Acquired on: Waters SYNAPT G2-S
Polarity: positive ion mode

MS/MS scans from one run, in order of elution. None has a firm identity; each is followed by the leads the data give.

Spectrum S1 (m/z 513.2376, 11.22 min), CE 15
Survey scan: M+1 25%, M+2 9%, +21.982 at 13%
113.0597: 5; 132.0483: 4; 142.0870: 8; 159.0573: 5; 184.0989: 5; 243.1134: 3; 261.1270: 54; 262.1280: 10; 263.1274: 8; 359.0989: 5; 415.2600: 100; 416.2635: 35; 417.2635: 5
Likely decanoyl-4'-phosphopantetheine, CCCCCCCCCC(=O)SCCNC(=O)CCNC(=O)C(O)C(C)(C)COP(=O)(O)O (C21H41N2O8PS, [M+H]+). Class: Carboxylic acids and derivatives.
Ranked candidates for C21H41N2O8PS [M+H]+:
decanoyl-4'-phosphopantetheine, CCCCCCCCCC(=O)SCCNC(=O)CCNC(=O)C(O)C(C)(C)COP(=O)(O)O: 74%
none of these: 26%
Peaks:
415.2600: C21H39N2O4S+ (*CC(C)(C)C(O)C(=O)NCCC(=O)NCCSC(=O)CCCCCCCCC)
359.0989: C11H24N2O7PS+ (*SCCNC(=O)CCNC(=O)C(O)C(C)(C)COP(=O)(O)O)
142.0870: C7H12NO2+
113.0597: C6H9O2+

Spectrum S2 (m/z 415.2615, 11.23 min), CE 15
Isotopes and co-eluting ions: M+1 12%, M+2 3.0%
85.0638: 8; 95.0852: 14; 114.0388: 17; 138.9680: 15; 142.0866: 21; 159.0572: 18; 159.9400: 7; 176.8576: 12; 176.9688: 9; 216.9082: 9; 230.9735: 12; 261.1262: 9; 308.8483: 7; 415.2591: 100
Ion formula C21H39N2O4S+; adduct and structure open. Possibly formed in the source.

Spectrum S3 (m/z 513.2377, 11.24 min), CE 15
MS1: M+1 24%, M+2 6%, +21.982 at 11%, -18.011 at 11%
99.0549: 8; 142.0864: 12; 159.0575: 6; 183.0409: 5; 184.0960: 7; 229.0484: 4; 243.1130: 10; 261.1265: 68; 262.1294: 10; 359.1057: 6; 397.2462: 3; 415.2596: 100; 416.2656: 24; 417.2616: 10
Likely decanoyl-4'-phosphopantetheine, CCCCCCCCCC(=O)SCCNC(=O)CCNC(=O)C(O)C(C)(C)COP(=O)(O)O (C21H41N2O8PS, [M+H]+). Class: Carboxylic acids and derivatives.
Ranked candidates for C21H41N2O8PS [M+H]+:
decanoyl-4'-phosphopantetheine, CCCCCCCCCC(=O)SCCNC(=O)CCNC(=O)C(O)C(C)(C)COP(=O)(O)O: 74%
none of these: 26%
Peaks:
415.2596: C21H39N2O4S+ (*CC(C)(C)C(O)C(=O)NCCC(=O)NCCSC(=O)CCCCCCCCC)
359.1057: C11H24N2O7PS+ (*SCCNC(=O)CCNC(=O)C(O)C(C)(C)COP(=O)(O)O)
184.0960: C9H14NO3+
142.0864: C7H12NO2+
99.0549: C4H7N2O+
